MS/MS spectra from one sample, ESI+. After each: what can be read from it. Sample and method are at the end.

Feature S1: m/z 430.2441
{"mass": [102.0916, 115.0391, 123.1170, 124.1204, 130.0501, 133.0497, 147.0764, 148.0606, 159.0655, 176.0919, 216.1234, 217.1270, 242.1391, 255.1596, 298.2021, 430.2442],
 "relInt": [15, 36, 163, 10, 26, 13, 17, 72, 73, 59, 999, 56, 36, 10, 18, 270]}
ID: Likely COC(=O)CCC(=O)OCCN1C(C)(C)CC(OC(=O)CCC(=O)OC)CC1(C)C (C21H35NO8, [M+H]+). Class: Carboxylic acids and derivatives. Eluted at 181 s.
Ranked candidates for C21H35NO8 [M+H]+: COC(=O)CCC(=O)OCCN1C(C)(C)CC(OC(=O)CCC(=O)OC)CC1(C)C 0.77; not listed 0.23
Assigned peaks: 123.1170 = C9H15+; 148.0606 = C5H10NO4+; 159.0655 = C7H11O4+ (piece *CCOC(=O)CCC(=O)OC); 176.0919 = C7H14NO4+; 216.1234 = C10H18NO4+; 430.2442 = C21H36NO8+ (precursor)

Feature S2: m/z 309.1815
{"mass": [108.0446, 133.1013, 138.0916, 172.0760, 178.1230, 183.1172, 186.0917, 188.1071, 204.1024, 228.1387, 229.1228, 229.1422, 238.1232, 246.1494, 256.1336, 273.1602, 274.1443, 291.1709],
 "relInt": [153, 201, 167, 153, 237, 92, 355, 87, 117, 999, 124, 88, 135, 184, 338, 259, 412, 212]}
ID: Best ion formula, uncertain: C16H25N2O4+. Eluted at 183 s.
Assigned peaks: 108.0446 = C6H6NO+; 133.1013 = C10H13+; 138.0916 = C8H12NO+; 178.1230 = C11H16NO+; 183.1172 = C14H15+; 188.1071 = C12H14NO+; 204.1024 = C12H14NO2+; 228.1387 = C15H18NO+ loss of CH7NO3; 229.1228 = C15H17O2+ loss of CH8N2O2; 238.1232 = C16H16NO+ loss of H9NO3; 246.1494 = C15H20NO2+ loss of CH5NO2; 256.1336 = C16H18NO2+ loss of 2 H2O + NH3; 273.1602 = C16H21N2O2+ loss of 2 H2O; 274.1443 = C16H20NO3+ loss of H2O + NH3; 291.1709 = C16H23N2O3+ loss of H2O

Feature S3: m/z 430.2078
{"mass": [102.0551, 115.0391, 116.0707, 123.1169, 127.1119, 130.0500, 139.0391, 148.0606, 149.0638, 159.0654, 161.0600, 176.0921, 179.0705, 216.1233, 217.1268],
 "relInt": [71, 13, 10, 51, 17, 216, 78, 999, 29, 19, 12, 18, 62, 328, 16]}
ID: Ranked ion formulas (unconfirmed): C20H32NO9+ 0.89; C21H36NO4S2+ 0.08. Under C20H32NO9+: assigned ions: 216.1233 C10H18NO4+, 179.0705 C10H11O3+, 139.0391 C7H7O3+, 123.1169 C9H15+. Eluted at 183 s.

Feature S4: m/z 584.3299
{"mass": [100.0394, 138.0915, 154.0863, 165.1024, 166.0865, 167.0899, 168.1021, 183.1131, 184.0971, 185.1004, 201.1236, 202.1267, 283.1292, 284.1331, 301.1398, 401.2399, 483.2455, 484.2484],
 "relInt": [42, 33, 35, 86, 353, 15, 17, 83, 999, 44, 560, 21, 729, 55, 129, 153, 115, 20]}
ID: Likely formula C27H45N5O9 ([M+H]+, ion C27H46N5O9+). Eluted at 184 s.
Assigned peaks: 100.0394 = C4H6NO2+; 165.1024 = C9H13N2O+; 166.0865 = C9H12NO2+; 183.1131 = C9H15N2O2+; 184.0971 = C9H14NO3+; 201.1236 = C9H17N2O3+; 283.1292 = C13H19N2O5+; 301.1398 = C13H21N2O6+; 401.2399 = C18H33N4O6+; 483.2455 = C22H35N4O8+

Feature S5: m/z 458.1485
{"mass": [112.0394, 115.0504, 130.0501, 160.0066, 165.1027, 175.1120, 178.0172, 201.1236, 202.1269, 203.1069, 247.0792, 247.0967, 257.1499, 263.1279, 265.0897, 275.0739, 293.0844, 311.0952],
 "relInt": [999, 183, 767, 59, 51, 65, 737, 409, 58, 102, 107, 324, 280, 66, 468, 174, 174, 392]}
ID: Low-mass fragments fit 165.1027 C9H13N2O+, 130.0501 C5H8NO3+, 115.0504 C4H7N2O2+, 112.0394 C5H6NO2+. Eluted at 188 s.

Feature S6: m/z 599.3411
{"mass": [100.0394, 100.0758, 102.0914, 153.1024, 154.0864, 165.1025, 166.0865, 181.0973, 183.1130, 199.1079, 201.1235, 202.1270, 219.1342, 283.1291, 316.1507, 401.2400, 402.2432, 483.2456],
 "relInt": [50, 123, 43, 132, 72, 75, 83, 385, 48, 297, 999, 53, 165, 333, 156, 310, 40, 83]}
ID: Likely formula C27H46N6O9 ([M+H]+, ion C27H47N6O9+). Class: Macrolactams. Eluted at 188 s.
Ranked candidates for C27H46N6O9 [M+H]+: O=C1CCC(=O)N(O)CCCCCNC(=O)CCC(=O)N(O)CCCCCNC(=O)CCC(=O)N(O)CCCC=CN1 (in silico) 0.15; not listed 0.85
Assigned peaks: 100.0394 = C4H6NO2+; 100.0758 = C5H10NO+; 102.0914 = C5H12NO+; 153.1024 = C8H13N2O+; 154.0864 = C8H12NO2+; 165.1025 = C9H13N2O+; 166.0865 = C9H12NO2+; 181.0973 = C9H13N2O2+; 183.1130 = C9H15N2O2+; 199.1079 = C9H15N2O3+; 201.1235 = C9H17N2O3+; 219.1342 = C9H19N2O4+; 283.1291 = C13H19N2O5+; 316.1507 = C13H22N3O6+; 401.2400 = C18H33N4O6+; 483.2456 = C22H35N4O8+

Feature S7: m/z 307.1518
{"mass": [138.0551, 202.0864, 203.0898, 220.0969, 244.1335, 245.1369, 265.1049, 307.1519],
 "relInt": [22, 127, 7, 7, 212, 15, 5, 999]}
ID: Composition C15H24NaO5+; not identified further. This ion alone may not settle the call. Eluted at 192 s.

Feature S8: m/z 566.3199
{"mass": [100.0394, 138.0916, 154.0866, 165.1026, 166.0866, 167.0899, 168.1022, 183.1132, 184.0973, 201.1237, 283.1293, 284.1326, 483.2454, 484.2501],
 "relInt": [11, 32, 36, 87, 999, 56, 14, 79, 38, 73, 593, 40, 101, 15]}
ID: Ranked ion formulas (unconfirmed): C25H49N3O9P+ 0.17; C27H44N5O8+ 0.10. Low-mass fragments fit 165.1026 C9H13N2O+. Eluted at 204 s.

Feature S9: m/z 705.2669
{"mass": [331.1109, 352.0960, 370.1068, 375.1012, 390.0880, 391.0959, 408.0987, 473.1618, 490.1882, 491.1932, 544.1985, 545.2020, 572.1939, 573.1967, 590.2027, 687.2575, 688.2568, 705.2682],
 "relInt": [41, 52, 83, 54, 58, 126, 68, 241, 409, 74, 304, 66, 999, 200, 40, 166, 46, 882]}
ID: Ranked ion formulas (unconfirmed): C37H41N2O12+ 0.31. Neutral losses: H2O to 687.2575. Eluted at 213 s.

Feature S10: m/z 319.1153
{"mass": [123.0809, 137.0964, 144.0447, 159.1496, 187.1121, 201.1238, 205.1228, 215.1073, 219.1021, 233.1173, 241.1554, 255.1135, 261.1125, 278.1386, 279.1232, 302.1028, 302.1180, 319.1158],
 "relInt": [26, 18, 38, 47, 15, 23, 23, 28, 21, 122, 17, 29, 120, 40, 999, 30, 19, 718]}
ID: Best ion formula, uncertain: C15H20NaO6+. This ion alone may not settle the call. Eluted at 213 s.
Assigned peaks: 233.1173 = C14H17O3+ loss of CH3NaO3; 261.1125 = C15H17O4+ loss of H3NaO2; 279.1232 = C15H19O5+ loss of HNaO; 319.1158 = C15H20NaO6+ (precursor)

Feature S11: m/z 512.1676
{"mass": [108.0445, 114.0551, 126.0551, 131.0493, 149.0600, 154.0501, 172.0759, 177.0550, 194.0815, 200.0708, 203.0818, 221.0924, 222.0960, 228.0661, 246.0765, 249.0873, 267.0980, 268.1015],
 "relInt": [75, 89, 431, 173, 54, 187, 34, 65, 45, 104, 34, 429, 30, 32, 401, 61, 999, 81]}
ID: Low-mass fragments fit 154.0501 C7H8NO3+, 126.0551 C6H8NO2+, 114.0551 C5H8NO2+, 108.0445 C6H6NO+. Eluted at 226 s.

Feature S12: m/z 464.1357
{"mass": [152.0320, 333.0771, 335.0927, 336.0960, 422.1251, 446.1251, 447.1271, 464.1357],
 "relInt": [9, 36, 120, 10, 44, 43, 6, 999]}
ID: Likely formula C20H27NO8S ([M+Na]+, ion C20H27NNaO8S+). This ion alone may not settle the call. Eluted at 231 s.
Assigned peaks: 152.0320 = C5H7NNaO3+; 333.0771 = C15H18NaO5S+; 335.0927 = C15H20NaO5S+; 422.1251 = C18H25NNaO7S+ loss of C2H2O; 446.1251 = C20H25NNaO7S+ loss of H2O; 464.1357 = C20H27NNaO8S+ (precursor)

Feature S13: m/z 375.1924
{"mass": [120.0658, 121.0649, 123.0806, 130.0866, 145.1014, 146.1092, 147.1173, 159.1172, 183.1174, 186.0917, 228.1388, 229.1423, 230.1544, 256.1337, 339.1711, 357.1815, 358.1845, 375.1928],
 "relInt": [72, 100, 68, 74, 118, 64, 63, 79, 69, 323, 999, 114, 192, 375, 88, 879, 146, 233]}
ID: Likely formula C20H26N2O5 ([M+H]+, ion C20H27N2O5+). Eluted at 242 s.
Assigned peaks: 120.0658 = C4H10NO3+; 121.0649 = C8H9O+; 130.0866 = C6H12NO2+; 145.1014 = C11H13+; 147.1173 = C11H15+; 159.1172 = C12H15+; 183.1174 = C14H15+; 186.0917 = C12H12NO+; 228.1388 = C15H18NO+; 230.1544 = C15H20NO+; 256.1337 = C16H18NO2+; 339.1711 = C20H23N2O3+ loss of 2 H2O; 357.1815 = C20H25N2O4+ loss of H2O; 375.1928 = C20H27N2O5+ (precursor)

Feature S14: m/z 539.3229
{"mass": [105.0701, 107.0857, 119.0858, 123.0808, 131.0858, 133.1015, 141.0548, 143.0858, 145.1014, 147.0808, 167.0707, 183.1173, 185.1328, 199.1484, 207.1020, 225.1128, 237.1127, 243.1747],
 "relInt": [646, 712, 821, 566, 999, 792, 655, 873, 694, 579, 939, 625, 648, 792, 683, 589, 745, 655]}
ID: Best ion formula, uncertain: C29H47O9+. Eluted at 244 s.
Assigned peaks: 105.0701 = C8H9+; 107.0857 = C8H11+; 119.0858 = C9H11+; 131.0858 = C10H11+; 133.1015 = C10H13+; 141.0548 = C7H9O3+; 143.0858 = C11H11+; 145.1014 = C11H13+; 147.0808 = C10H11O+; 167.0707 = C9H11O3+; 183.1173 = C14H15+; 185.1328 = C14H17+; 199.1484 = C15H19+; 207.1020 = C12H15O3+; 225.1128 = C12H17O4+; 237.1127 = C13H17O4+; 243.1747 = C17H23O+

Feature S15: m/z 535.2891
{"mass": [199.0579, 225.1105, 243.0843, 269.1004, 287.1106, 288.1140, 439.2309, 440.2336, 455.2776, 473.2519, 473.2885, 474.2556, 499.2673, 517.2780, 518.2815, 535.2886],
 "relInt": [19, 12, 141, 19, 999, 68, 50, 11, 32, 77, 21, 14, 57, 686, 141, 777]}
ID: Best ion formula, uncertain: C28H40N4NaO5+. This ion alone may not settle the call. Eluted at 248 s.
Assigned peaks: 243.0843 = C9H13N3O5+•; 287.1106 = C12H16N4NaO3+; 439.2309 = C22H32N4NaO4+ loss of C6H8O; 473.2519 = C26H34N4NaO3+ loss of C2H6O2; 517.2780 = C28H38N4NaO4+ loss of H2O; 535.2886 = C28H40N4NaO5+ (precursor)

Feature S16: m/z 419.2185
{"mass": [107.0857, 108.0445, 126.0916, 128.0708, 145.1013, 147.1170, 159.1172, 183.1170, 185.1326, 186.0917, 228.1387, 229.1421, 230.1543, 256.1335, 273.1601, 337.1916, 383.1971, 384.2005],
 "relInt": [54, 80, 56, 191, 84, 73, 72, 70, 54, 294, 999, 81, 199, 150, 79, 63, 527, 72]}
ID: Likely formula C22H30N2O6 ([M+H]+, ion C22H31N2O6+). Eluted at 250 s.
Assigned peaks: 107.0857 = C8H11+; 108.0445 = C6H6NO+; 126.0916 = C7H12NO+; 128.0708 = C6H10NO2+; 145.1013 = C11H13+; 147.1170 = C11H15+; 159.1172 = C12H15+; 183.1170 = C14H15+; 185.1326 = C14H17+; 186.0917 = C12H12NO+; 228.1387 = C15H18NO+; 230.1543 = C15H20NO+; 256.1335 = C16H18NO2+; 273.1601 = C16H21N2O2+; 337.1916 = C21H25N2O2+ loss of CH6O4; 383.1971 = C22H27N2O4+ loss of 2 H2O

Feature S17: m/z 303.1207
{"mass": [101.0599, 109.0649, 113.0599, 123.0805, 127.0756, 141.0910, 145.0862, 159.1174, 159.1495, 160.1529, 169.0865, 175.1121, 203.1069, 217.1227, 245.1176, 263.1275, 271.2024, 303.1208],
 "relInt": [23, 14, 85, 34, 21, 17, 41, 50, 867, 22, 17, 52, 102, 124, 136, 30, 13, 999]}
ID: Best ion formula, uncertain: C15H20NaO5+. Eluted at 255 s.

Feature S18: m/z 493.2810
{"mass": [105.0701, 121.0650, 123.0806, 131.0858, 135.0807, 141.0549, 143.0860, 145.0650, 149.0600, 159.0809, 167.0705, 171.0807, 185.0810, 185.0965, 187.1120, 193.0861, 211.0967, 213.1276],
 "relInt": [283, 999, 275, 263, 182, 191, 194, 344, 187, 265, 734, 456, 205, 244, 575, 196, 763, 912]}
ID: Best ion formula, uncertain: C27H41O8+. Eluted at 275 s.
Assigned peaks: 105.0701 = C8H9+; 121.0650 = C8H9O+; 131.0858 = C10H11+; 135.0807 = C9H11O+; 141.0549 = C7H9O3+; 143.0860 = C11H11+; 145.0650 = C10H9O+; 149.0600 = C9H9O2+; 159.0809 = C11H11O+; 167.0705 = C9H11O3+; 171.0807 = C12H11O+; 185.0810 = C9H13O4+; 185.0965 = C13H13O+; 187.1120 = C13H15O+; 193.0861 = C11H13O3+; 211.0967 = C11H15O4+; 213.1276 = C15H17O+

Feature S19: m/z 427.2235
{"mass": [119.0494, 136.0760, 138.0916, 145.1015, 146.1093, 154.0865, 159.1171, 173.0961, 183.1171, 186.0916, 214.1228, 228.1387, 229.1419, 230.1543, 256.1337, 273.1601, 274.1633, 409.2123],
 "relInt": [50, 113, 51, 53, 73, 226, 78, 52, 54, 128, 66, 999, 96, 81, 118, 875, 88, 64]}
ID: Likely formula C24H30N2O5 ([M+H]+, ion C24H31N2O5+). Eluted at 281 s.
Assigned peaks: 119.0494 = C8H7O+; 136.0760 = C8H10NO+; 138.0916 = C8H12NO+; 145.1015 = C11H13+; 154.0865 = C8H12NO2+; 159.1171 = C12H15+; 173.0961 = C12H13O+; 183.1171 = C14H15+; 186.0916 = C12H12NO+; 214.1228 = C14H16NO+; 228.1387 = C15H18NO+; 230.1543 = C15H20NO+; 256.1337 = C16H18NO2+; 273.1601 = C16H21N2O2+; 409.2123 = C24H29N2O4+ loss of H2O

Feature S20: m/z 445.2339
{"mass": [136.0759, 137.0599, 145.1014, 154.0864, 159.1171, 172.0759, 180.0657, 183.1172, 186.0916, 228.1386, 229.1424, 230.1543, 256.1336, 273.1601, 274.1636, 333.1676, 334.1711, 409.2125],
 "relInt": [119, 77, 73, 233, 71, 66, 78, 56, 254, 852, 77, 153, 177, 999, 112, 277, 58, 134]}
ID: Best ion formula, uncertain: C24H33N2O6+. This ion alone may not settle the call. Eluted at 282 s.
Assigned peaks: 136.0759 = C8H10NO+; 137.0599 = C8H9O2+; 145.1014 = C11H13+; 154.0864 = C8H12NO2+; 159.1171 = C12H15+; 172.0759 = C11H10NO+; 180.0657 = C9H10NO3+; 183.1172 = C14H15+; 186.0916 = C12H12NO+; 228.1386 = C15H18NO+; 230.1543 = C15H20NO+; 256.1336 = C16H18NO2+; 273.1601 = C16H21N2O2+; 409.2125 = C24H29N2O4+ loss of 2 H2O

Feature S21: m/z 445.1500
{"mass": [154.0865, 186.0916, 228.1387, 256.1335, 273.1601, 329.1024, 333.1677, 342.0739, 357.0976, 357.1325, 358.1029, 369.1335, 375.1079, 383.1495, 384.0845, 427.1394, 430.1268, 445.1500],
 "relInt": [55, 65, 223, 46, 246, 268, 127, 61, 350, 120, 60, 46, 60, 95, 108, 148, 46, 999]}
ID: Likely formula C23H24O9 ([M+H]+, ion C23H25O9+). Eluted at 285 s.
Assigned peaks: 329.1024 = C18H17O6+; 342.0739 = C18H14O7+•; 357.0976 = C19H17O7+ loss of C4H8O2; 357.1325 = C20H21O6+ loss of C3H4O3; 369.1335 = C21H21O6+ loss of C2H4O3; 375.1079 = C19H19O8+ loss of C4H6O; 383.1495 = C22H23O6+ loss of CH2O3; 384.0845 = C20H16O8+•; 427.1394 = C23H23O8+ loss of H2O; 430.1268 = C22H22O9+•; 445.1500 = C23H25O9+ (precursor)

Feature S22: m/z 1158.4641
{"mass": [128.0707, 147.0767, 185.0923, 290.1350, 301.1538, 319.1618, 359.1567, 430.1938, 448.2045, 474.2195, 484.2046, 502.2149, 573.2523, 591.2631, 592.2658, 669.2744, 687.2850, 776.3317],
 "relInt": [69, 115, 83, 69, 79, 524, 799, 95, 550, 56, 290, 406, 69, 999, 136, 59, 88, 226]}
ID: Low-mass fragments fit 147.0767 C5H11N2O3+, 128.0707 C6H10NO2+. Eluted at 287 s.

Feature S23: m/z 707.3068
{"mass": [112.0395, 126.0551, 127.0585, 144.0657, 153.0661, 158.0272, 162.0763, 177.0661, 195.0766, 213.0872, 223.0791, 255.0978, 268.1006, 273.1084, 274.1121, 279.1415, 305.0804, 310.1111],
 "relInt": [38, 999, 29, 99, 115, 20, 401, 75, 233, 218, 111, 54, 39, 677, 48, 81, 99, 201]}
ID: Low-mass fragments fit 162.0763 C6H12NO4+, 153.0661 C7H9N2O2+, 144.0657 C6H10NO3+, 126.0551 C6H8NO2+. Eluted at 306 s.

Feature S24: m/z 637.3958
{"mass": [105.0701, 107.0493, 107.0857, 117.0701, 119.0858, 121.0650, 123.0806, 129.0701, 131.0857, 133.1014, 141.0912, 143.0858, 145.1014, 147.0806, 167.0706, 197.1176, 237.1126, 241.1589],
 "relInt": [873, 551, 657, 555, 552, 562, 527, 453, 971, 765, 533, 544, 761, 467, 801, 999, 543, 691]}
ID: [M+H-H2O]+ of C35H58O11; a weak lead is Filipin III, CCCCCC(O)C1C(=O)OC(C)C(O)C=CC=CC=CC=CC=C(C)C(O)CC(O)CC(O)CC(O)CC(O)CC(O)CC1O or something close to it. This ion alone may not settle the call. Eluted at 312 s.
Assigned peaks: 105.0701 = C8H9+; 107.0493 = C7H7O+; 107.0857 = C8H11+; 117.0701 = C9H9+; 119.0858 = C9H11+; 121.0650 = C8H9O+; 129.0701 = C10H9+; 131.0857 = C10H11+; 133.1014 = C10H13+; 141.0912 = C8H13O2+; 143.0858 = C11H11+; 145.1014 = C11H13+; 147.0806 = C10H11O+; 167.0706 = C9H11O3+; 197.1176 = C11H17O3+; 237.1126 = C13H17O4+; 241.1589 = C17H21O+

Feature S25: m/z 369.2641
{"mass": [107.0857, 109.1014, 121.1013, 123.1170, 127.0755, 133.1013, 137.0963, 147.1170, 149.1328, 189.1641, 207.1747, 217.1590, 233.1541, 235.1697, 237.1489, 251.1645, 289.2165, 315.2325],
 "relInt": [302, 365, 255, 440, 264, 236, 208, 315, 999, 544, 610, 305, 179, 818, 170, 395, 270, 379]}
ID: Likely formula C21H36O5 ([M+H]+, ion C21H37O5+). Eluted at 314 s.
Ranked candidates for C21H36O5 [M+H]+: CCC1OC(=O)C(C)C(O)C(C)C(O)C(C)CC(C)C(=O)C(C)=CC1C 0.16; not listed 0.84
Assigned peaks: 107.0857 = C8H11+; 109.1014 = C8H13+; 121.1013 = C9H13+; 123.1170 = C9H15+; 127.0755 = C7H11O2+; 133.1013 = C10H13+; 137.0963 = C9H13O+; 147.1170 = C11H15+; 149.1328 = C11H17+; 189.1641 = C14H21+; 207.1747 = C14H23O+; 235.1697 = C15H23O2+; 237.1489 = C14H21O3+; 251.1645 = C15H23O3+; 289.2165 = C19H29O2+ loss of C2H8O3; 315.2325 = C21H31O2+ loss of 3 H2O

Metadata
Species: Streptomyces sp.
Instrument: Q Exactive
Material: culture extract
Extract: methanol
Medium: ISP-2 agar
Method: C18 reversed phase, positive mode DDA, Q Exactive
Time: 14 days
Title: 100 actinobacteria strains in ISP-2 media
